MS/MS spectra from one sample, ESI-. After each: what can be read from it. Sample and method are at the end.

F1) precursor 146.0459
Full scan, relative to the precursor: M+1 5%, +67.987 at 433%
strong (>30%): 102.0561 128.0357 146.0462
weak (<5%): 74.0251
The ion is C5H8NO4-. Class: Carboxylic acids and derivatives. This scan alone may not settle the call. Confidence 0.98. Observed at 11.5 min. Energy setting: 40.

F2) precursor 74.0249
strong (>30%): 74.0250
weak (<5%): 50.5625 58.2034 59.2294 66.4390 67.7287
The ion is C2H4NO2-. Possibly formed in the source. Observed at 12.0 min. Energy setting: 40.

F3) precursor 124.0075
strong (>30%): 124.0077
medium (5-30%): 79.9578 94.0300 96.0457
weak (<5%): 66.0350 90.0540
The ion is C2H6NO3S-. The spectrum may be mixed. Observed at 12.0 min. Energy setting: 40.

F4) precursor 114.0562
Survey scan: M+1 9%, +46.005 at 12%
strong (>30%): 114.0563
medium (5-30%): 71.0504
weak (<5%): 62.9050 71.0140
Assigned ions: 71.0504 C4H7O-, 71.0140 C3H3O2-. C5H8NO2-; most likely C5H9NO2 as [M-H]-. No structure assigned. Confidence 0.73. Observed at 12.5 min. Energy setting: 40.

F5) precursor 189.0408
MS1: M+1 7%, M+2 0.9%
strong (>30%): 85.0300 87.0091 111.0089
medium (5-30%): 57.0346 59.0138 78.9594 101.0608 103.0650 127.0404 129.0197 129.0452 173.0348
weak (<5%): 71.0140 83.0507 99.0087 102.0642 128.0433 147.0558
Main product ions: 111.0089 C5H3O3-, 87.0091 C3H3O3-. [M-H]- of C7H10O6; best candidate, uncertain: 2-hydroxy-2-(2-hydroxyprop-2-enyl)butanedioic acid, C=C(O)CC(O)(CC(=O)O)C(=O)O. Confidence 0.70. Observed at 12.8 min. Energy setting: 40.
Ranked candidates for C7H10O6 [M-H]-: 2-hydroxy-2-(2-hydroxyprop-2-enyl)butanedioic acid, C=C(O)CC(O)(CC(=O)O)C(=O)O, p=0.70; something else, p=0.30

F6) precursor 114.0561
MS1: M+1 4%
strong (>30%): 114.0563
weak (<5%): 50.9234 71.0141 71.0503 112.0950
C5H8NO2-; most likely C5H9NO2 as [M-H]-. No structure assigned. Confidence 0.76. Observed at 14.1 min. Energy setting: 40.

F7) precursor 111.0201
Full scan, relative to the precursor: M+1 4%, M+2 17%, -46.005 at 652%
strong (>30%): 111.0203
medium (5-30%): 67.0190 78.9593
The ion is C4H3N2O2-. Observed at 14.3 min. Energy setting: 40.

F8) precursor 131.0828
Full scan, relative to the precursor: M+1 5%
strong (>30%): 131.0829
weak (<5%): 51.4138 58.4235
The ion is C5H11N2O2-. This scan alone may not settle the call. Observed at 14.6 min. Energy setting: 40.

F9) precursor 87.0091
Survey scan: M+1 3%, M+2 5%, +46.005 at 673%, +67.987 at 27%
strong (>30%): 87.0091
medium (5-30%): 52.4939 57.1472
Tentative composition C3H3O3-. Another ion of the same compound would help confirm this. Observed at 15.1 min. Energy setting: 40.

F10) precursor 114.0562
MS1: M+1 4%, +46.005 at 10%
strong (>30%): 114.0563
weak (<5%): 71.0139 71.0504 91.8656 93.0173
Assigned ions: 71.0504 C4H7O-, 71.0139 C3H3O2-. C5H8NO2-; most likely C5H9NO2 as [M-H]-. No structure assigned. Confidence 0.73. Observed at 15.9 min. Energy setting: 40.

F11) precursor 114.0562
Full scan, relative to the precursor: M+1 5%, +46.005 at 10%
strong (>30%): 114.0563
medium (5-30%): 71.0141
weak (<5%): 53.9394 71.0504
Assigned ions: 71.0504 C4H7O-, 71.0141 C3H3O2-. C5H8NO2-; most likely C5H9NO2 as [M-H]-. No structure assigned. Confidence 0.73. Observed at 16.9 min. Energy setting: 40.

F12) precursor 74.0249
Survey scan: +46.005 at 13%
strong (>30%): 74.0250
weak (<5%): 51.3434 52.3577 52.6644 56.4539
The ion is C2H4NO2-. Possibly formed in the source. Observed at 17.0 min. Energy setting: 40.

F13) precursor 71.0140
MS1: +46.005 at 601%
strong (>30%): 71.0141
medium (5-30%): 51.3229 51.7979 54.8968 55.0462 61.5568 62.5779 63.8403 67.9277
The ion is C3H3O2-. Observed at 18.7 min. Energy setting: 40.

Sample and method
Species: Mus musculus
Mass spectrometer: Thermo Q Exactive Plus Orbitrap
Dose: 20 ng/mL
Material: bone marrow-derived macrophages
Treatment: IL-4
Genotype: wild type
Time: 16 hours
This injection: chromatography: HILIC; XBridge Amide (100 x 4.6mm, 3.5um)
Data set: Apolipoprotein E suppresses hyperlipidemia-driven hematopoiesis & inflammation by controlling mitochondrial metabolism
